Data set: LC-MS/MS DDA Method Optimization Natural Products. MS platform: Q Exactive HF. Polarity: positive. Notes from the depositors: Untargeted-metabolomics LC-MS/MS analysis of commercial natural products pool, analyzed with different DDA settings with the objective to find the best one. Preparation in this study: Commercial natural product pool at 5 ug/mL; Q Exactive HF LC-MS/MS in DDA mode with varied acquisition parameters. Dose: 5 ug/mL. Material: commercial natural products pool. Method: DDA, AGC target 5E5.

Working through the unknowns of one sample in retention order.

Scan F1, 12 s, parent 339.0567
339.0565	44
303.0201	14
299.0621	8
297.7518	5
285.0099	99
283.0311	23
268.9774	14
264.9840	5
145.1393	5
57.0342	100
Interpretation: Reads as siloxane background ion.

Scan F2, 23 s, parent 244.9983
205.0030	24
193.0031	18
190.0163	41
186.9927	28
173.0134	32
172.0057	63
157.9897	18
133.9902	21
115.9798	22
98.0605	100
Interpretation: No confident match or formula.

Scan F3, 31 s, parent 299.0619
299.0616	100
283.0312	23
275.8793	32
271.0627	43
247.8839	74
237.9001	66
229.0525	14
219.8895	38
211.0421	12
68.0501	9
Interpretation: Unassigned.

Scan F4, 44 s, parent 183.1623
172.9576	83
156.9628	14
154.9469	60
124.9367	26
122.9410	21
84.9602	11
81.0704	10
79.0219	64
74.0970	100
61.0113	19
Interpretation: Not annotated.

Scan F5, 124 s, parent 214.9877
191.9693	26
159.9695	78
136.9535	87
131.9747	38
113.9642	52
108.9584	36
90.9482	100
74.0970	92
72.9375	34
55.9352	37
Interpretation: Reads as inorganic or metal-containing ion.

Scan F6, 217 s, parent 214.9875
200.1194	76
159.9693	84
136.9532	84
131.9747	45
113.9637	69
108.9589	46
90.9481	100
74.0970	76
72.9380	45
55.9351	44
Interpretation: Reads as inorganic or metal-containing ion.

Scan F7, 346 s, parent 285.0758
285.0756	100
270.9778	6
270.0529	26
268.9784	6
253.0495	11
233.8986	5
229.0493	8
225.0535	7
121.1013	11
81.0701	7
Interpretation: Ion C16H13O5+, likely [M+H]+ of C16H12O5; structure open.

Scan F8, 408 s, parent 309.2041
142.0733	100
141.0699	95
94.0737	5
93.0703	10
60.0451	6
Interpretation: Ion formula C21H26NO+; adduct and structure open. Class: Naphthalenes. What was isolated is the M+1 isotope of that ion.

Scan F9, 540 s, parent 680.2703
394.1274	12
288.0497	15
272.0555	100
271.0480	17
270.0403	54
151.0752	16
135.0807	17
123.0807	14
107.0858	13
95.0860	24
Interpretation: Ion C36H42NO12+, likely [M+H]+ of C36H41NO12; structure open. Class: Naphthofurans.
Annotated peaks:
95.0860 = C7H11+
107.0858 = C8H11+
123.0807 = C8H11O+
135.0807 = C9H11O+
151.0752 = C9H11O2+
270.0403 = C14H8NO5+
271.0480 = C14H9NO5+•
272.0555 = C14H10NO5+
288.0497 = C14H10NO6+
394.1274 = C19H22O9+•
Candidates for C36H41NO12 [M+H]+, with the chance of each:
CC(=O)OC(C(C)C=CC=O)C(C)C(=O)C(C)C(O)C(C)C=CC=C(C)C(=O)NC1=CC(=O)c2c(c(O)c(C)c3c2C(=O)C(C)(O)O3)C1=O, p=14%
CC(=O)OC1C(C)C(=O)C(C)C(O)C(C)C=CC=C(C)C(=O)NC2=CC(=O)c3c(c(O)c(C)c4c3C(=O)C(C)(OC=CC(O)C1C)O4)C2=O (in silico), p=6%
COC1C=COC2(C)Oc3c(C)c(O)c4c(c3C2=O)C(=O)C=C(NC(=O)C(C)=CC=CC(C)C2OC(C(O)C2C)C(OC(C)=O)C1C)C4=O, p=3%
something else, p=77%

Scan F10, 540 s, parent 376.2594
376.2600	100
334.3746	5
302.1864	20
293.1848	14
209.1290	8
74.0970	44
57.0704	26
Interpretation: Tentatively CC(C)(C)C(=O)Nc1cc(NC(=O)C(C)(C)C)cc(NC(=O)C(C)(C)C)c1 (C21H33N3O3, [M+H]+). Class: Benzene and substituted derivatives.
Annotated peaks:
57.0704 = C4H9+
74.0970 = C4H12N+
209.1290 = C11H17N2O2+
302.1864 = C17H24N3O2+
376.2600 = C21H34N3O3+ (precursor)
Candidates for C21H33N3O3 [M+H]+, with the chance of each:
CC(C)(C)C(=O)Nc1cc(NC(=O)C(C)(C)C)cc(NC(=O)C(C)(C)C)c1, p=51%
N-[3,5-bis(2-methylbutanoylamino)phenyl]-2-methylbutanamide, CCC(C)C(=O)Nc1cc(NC(=O)C(C)CC)cc(NC(=O)C(C)CC)c1, p=9%
something else, p=40%

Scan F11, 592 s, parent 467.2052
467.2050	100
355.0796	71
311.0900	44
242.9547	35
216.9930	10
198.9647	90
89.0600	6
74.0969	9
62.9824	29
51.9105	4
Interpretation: By mass alone: 89.0600 C4H9O2+, 74.0969 C4H12N+.

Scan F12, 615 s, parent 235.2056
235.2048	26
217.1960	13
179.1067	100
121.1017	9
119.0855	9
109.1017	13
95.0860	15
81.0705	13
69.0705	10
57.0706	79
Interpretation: Ion formula C16H27O+; adduct and structure open.
Annotated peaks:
57.0706 = C4H9+
69.0705 = C5H9+
81.0705 = C6H9+
95.0860 = C7H11+
109.1017 = C8H13+
119.0855 = C9H11+
121.1017 = C9H13+
217.1960 = C16H25+
235.2048 = C16H27O+ (precursor)

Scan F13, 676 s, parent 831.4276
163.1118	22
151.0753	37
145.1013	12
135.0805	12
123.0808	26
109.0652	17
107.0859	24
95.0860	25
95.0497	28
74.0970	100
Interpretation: By mass alone: 163.1118 C11H15O+, 145.1013 C11H13+, 135.0805 C9H11O+, 123.0808 C8H11O+, 109.0652 C7H9O+, 107.0859 C8H11+, 95.0860 C7H11+, 95.0497 C6H7O+.

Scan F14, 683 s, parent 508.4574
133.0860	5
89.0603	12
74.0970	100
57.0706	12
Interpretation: Ion formula C28H62NO6+; adduct and structure open. Class: Organooxygen compounds. A better scan would help confirm this.
Annotated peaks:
57.0706 = C4H9+

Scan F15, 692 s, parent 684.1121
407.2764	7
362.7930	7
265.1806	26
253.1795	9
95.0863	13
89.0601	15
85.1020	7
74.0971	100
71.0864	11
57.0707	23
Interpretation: By mass alone: 89.0601 C4H9O2+.

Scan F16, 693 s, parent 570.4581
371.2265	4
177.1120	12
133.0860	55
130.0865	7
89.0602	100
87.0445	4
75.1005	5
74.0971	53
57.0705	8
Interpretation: Best ion formula, uncertain: C29H64NO9+.
Annotated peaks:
57.0705 = C4H9+
89.0602 = C4H9O2+
133.0860 = C6H13O3+
177.1120 = C8H17O4+

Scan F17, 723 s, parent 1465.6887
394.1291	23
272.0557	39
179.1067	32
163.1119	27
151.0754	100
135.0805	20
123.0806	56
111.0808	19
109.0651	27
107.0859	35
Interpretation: By mass alone: 163.1119 C11H15O+, 135.0805 C9H11O+, 123.0806 C8H11O+, 111.0808 C7H11O+, 109.0651 C7H9O+, 107.0859 C8H11+.

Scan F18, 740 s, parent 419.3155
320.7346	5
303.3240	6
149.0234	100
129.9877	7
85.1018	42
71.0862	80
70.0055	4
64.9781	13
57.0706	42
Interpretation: Ion C26H43O4+, likely [M+H]+ of C26H42O4; structure open. Class: Benzene and substituted derivatives.
Annotated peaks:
57.0706 = C4H9+
71.0862 = C5H11+
85.1018 = C6H13+
149.0234 = C8H5O3+
Candidates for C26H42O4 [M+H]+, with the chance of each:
Diisononyl phthalate, CC(C)CCCCCCOC(=O)c1ccccc1C(=O)OCCCCCCC(C)C, p=30%
Bis(3,5,5-trimethylhexyl) phthalate, CC(CCOC(=O)c1ccccc1C(=O)OCCC(C)CC(C)(C)C)CC(C)(C)C, p=5%
bis(2,4-dimethylheptyl) benzene-1,2-dicarboxylate, CCCC(C)CC(C)COC(=O)c1ccccc1C(=O)OCC(C)CC(C)CCC, p=3%
something else, p=62%

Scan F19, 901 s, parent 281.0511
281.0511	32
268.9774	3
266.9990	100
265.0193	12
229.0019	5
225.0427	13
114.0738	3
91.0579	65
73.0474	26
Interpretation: Reads as siloxane background ion.
